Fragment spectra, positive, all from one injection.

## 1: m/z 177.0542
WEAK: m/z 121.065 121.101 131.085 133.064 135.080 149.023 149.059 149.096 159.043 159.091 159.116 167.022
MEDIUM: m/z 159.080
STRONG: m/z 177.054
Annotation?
Ion formula probably C10H9O3+. May be an in-source fragment. RT 50 s.

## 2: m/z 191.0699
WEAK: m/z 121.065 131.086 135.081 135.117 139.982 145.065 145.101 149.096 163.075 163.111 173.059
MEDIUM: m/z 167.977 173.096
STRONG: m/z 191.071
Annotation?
Ion formula probably C11H11O3+. May be an in-source fragment. RT 72 s.

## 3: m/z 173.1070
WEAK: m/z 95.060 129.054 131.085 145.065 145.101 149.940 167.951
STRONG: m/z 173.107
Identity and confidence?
Losses from the precursor: C6H6 to 95.060. Small ions: 145.101 C11H13+, 131.085 C10H11+, 95.060 C5H7N2+. RT 179 s.

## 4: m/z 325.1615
WEAK: m/z 123.042 [C5H8NaO2+] 179.068 [C8H12NaO3+] 181.085 [C10H13O3+] 193.084 197.078 [C8H14NaO4+] 207.100 209.079 251.126 [C14H19O4+ (loss of CH7NaO2)] 263.162 265.142 [C15H21O4+ (loss of H5NaO2)] 267.121 293.136 [C14H22NaO5+ (loss of CH4O)] 307.150 [C15H24NaO5+ (loss of H2O)]
STRONG: m/z 325.162 [C15H26NaO6+ (precursor)]
What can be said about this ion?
Ion formula probably C15H26NaO6+. Estimated probability 0.59. RT 295 s.

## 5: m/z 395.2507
WEAK: m/z 143.117 [C7H15N2O+] 193.083 [C9H14NaO3+] 207.099 [C10H16NaO3+] 209.079 [C9H14NaO4+] 223.094 [C10H16NaO4+] 291.158 337.162 377.193
MEDIUM: m/z 281.098 307.151 [C15H24NaO5+ (loss of C4H12N2)] 335.146 335.182 [C17H28NaO5+ (loss of C2H8N2)] 395.246 [C19H36N2NaO5+ (precursor)]
STRONG: m/z 363.224 [C18H32N2NaO4+ (loss of CH4O)]
What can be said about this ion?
Ion formula probably C19H36N2NaO5+. Estimated probability 0.57. RT 333 s.

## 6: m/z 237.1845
MEDIUM: m/z 85.064 [C5H9O+] 137.096 [C9H13O+] 163.111 [C11H15O+ (loss of C4H10O)] 173.132 [C13H17+ (loss of C2H8O2)] 177.091 177.127 [C12H17O+ (loss of C3H8O)] 181.085 201.127 201.163 [C15H21+ (loss of 2 H2O)] 219.173 [C15H23O+ (loss of H2O)] 237.185 [C15H25O2+ (precursor)]
STRONG: m/z 159.116 [C12H15+ (loss of C3H10O2)] 191.142 [C13H19O+ (loss of C2H6O)] 219.137
Best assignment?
Ion C15H25O2+, likely [M+H]+ of C15H24O2; structure open. Estimated probability 0.86. RT 347 s.

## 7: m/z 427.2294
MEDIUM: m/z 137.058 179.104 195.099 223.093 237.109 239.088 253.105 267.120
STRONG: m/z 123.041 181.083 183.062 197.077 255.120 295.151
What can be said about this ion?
Ranked ion formulas (unconfirmed): C20H36NaO8+ (87% of fragment height). RT 354 s.

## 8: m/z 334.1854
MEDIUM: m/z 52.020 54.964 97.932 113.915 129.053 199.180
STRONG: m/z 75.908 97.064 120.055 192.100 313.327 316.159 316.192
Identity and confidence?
Ion formula probably C15H28NO7+. Another ion of the same compound would help confirm this. RT 373 s.

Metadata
Source given for the study: environmental samples
MS platform: LTQ Orbitrap Elite
Latitude and longitude as deposited: 32.87 N, 117.25 W
Material: aerosol
Method: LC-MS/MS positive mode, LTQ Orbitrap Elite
Setting: coastal air
Title: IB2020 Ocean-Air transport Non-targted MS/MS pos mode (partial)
